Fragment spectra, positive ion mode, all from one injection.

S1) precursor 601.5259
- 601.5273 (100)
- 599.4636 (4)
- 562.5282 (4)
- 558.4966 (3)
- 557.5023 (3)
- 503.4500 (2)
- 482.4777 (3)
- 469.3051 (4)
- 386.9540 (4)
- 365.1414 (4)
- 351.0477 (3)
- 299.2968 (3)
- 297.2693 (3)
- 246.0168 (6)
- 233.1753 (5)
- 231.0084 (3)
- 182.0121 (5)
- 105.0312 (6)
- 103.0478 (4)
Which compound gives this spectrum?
Tentative composition C36H70N2NaO3+. This ion alone may not settle the call. Retention 546 s.

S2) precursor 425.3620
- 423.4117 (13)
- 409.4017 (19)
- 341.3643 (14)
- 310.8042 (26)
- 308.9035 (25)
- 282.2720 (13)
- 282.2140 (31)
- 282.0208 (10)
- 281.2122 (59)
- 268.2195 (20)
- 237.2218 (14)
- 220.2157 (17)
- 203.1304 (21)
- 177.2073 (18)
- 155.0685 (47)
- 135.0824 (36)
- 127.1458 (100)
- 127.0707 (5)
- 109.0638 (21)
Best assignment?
Likely formula C26H48O4 ([M+H]+, ion C26H49O4+). Much of the strong signal is not assigned to this ion. Retention 548 s.

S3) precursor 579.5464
- 579.5448 (100) = C36H71N2O3+ precursor
- 577.4500 (4)
- 577.3923 (3)
- 564.5304 (3)
- 563.5498 (14)
- 562.5557 (5)
- 519.9893 (5)
- 511.2865 (2)
- 509.2903 (4)
- 472.6898 (3)
- 423.1876 (4)
- 374.7097 (4)
- 342.3094 (3)
- 341.3110 (5)
- 329.3369 (2)
- 328.3468 (5)
- 327.3383 (4) = C20H43N2O+
- 324.2914 (18) = C20H38NO2+
- 313.2811 (15)
- 311.3074 (11) = C19H39N2O+
- 310.3131 (28) = C20H40NO+
- 309.3349 (5)
- 300.3109 (6)
- 299.3227 (4)
- 297.2644 (7)
- 296.2575 (42) = C18H34NO2+
- 284.2800 (3)
- 283.2850 (5)
- 282.2794 (11) = C18H36NO+
- 281.2936 (14) = C18H37N2+
- 280.2668 (9) = C18H34NO+
- 257.0218 (6)
- 176.1379 (3)
- 150.0285 (7)
- 141.1705 (4)
- 132.1011 (7) = C6H14NO2+
What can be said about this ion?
Likely formula C36H70N2O3 ([M+H]+, ion C36H71N2O3+). A better scan would help confirm this. Confidence 0.78. Retention 548 s.
Ranked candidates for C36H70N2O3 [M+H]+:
- CCCCCCCCCCCCCCCC(=O)NCCN(C(C)=O)C(=O)CCCCCCCCCCCCCCC (in silico) 0.10
- not listed 0.90

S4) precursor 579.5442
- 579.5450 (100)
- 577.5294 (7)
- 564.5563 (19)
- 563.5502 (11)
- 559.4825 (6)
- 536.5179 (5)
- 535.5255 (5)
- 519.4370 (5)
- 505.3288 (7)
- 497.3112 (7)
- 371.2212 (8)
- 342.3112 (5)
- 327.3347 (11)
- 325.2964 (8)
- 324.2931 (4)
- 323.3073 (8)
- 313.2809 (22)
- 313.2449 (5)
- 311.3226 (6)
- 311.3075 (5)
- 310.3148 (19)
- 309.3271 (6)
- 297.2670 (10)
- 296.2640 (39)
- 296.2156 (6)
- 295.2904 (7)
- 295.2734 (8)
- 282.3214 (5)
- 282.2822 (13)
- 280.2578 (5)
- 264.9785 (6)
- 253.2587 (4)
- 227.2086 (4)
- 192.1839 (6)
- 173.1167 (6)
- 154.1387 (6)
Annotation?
Tentative composition C36H71N2O3+. A better scan would help confirm this. Retention 549 s.

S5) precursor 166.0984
- 166.0983 (100) = C8H12N3O+ precursor
- 125.0848 (27)
- 124.1096 (31)
- 124.0864 (29) = C6H10N3+ loss of C2H2O
- 84.0421 (9)
Identity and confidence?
Likely formula C8H11N3O ([M+H]+, ion C8H12N3O+). A better scan would help confirm this. Confidence 0.85. Retention 550 s.
Ranked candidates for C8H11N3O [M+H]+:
- N-(4,6-dimethylpyrimidin-2-yl)acetamide, CC(=O)Nc1nc(C)cc(C)n1 0.28
- N-(2,4-diaminophenyl)acetamide, CC(=O)Nc1ccc(N)cc1N 0.04
- not listed 0.68

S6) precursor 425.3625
- 425.3596 (17) = C26H49O4+ precursor
- 422.3408 (8)
- 410.3990 (10)
- 405.2157 (15)
- 381.9224 (10)
- 377.2242 (11)
- 367.3640 (8)
- 344.7546 (15)
- 307.1467 (14)
- 292.2034 (16)
- 281.2124 (81) = C17H29O3+
- 155.0715 (100) = C8H11O3+
- 127.1471 (99) = C9H19+
- 119.1025 (13)
- 97.0636 (16) = C6H9O+
- 85.1020 (32) = C6H13+
Best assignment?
Tentatively DINCH, CC(C)CCCCCCOC(=O)C1CCCCC1C(=O)OCCCCCCC(C)C or a related isomer (C26H48O4, [M+H]+). Confidence 0.65. Retention 552 s.
Ranked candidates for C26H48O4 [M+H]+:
- DINCH, CC(C)CCCCCCOC(=O)C1CCCCC1C(=O)OCCCCCCC(C)C 0.43
- 2-O-(7-methyloctyl) 1-O-nonyl cyclohexane-1,2-dicarboxylate, CCCCCCCCCOC(=O)C1CCCCC1C(=O)OCCCCCCC(C)C 0.03
- not listed 0.54

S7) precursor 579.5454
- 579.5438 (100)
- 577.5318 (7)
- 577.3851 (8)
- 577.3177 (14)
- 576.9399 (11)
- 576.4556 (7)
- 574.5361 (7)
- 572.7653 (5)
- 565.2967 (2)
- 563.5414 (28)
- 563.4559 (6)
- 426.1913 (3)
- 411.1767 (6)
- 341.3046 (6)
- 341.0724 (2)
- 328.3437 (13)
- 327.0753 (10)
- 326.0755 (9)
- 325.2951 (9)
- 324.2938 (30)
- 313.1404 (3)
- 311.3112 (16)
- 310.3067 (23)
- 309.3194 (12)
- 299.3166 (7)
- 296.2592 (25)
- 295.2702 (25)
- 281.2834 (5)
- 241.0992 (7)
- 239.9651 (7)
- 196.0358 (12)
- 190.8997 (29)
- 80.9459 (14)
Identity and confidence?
Tentative composition C36H71N2O3+. A better scan would help confirm this. Much of the strong signal is not assigned to this ion. Retention 552 s.

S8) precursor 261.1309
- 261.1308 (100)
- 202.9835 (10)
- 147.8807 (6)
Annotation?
The ion is C10H22NaO6+. This ion alone may not settle the call. Retention 553 s.

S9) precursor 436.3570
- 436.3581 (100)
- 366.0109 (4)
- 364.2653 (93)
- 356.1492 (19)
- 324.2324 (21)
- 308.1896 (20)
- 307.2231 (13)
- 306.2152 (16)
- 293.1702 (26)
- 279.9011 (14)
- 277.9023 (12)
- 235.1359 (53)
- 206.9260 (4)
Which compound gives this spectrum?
Ranked ion formulas (unconfirmed): C30H46NO+ (score 0.11, explains 40%). Retention 558 s.

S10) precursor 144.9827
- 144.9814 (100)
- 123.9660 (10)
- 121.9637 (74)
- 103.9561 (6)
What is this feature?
Reads as inorganic or metal-containing ion. Confidence 0.80. Retention 561 s.

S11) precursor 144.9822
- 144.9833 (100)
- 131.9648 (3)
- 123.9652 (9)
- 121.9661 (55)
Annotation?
Reads as inorganic or metal-containing ion. Confidence 0.80. Retention 562 s.

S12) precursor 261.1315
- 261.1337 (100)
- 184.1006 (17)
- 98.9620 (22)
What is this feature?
The ion is C10H22NaO6+. This ion alone may not settle the call. Retention 563 s.

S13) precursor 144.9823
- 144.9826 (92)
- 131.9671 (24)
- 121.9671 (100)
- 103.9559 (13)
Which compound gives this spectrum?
Reads as inorganic or metal-containing ion. Confidence 0.80. Retention 564 s.

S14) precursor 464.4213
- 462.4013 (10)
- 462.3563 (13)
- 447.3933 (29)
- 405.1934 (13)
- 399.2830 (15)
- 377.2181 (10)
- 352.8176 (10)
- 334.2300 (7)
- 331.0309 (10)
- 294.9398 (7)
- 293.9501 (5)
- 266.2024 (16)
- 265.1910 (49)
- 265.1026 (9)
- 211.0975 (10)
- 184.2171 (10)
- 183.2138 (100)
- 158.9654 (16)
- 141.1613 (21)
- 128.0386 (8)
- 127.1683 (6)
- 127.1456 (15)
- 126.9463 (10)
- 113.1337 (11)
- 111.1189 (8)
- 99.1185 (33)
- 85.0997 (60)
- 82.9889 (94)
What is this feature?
Losses from the precursor: NH3 to 447.3933. Small ions: 113.1337 C8H17+, 99.1185 C7H15+, 85.0997 C6H13+. Retention 565 s.

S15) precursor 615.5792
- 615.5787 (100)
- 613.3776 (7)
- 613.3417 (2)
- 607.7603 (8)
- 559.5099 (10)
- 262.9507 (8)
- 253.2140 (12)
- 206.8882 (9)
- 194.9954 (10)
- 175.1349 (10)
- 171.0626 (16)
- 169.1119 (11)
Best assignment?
Tentative composition C38H76N2NaO2+. This ion alone may not settle the call. Retention 567 s.

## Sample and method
Instrument: maXis
This injection: method: C18 reverse phase, ESI positive, maXis; run type: blank
Title: Shiseido skin samples
Accession: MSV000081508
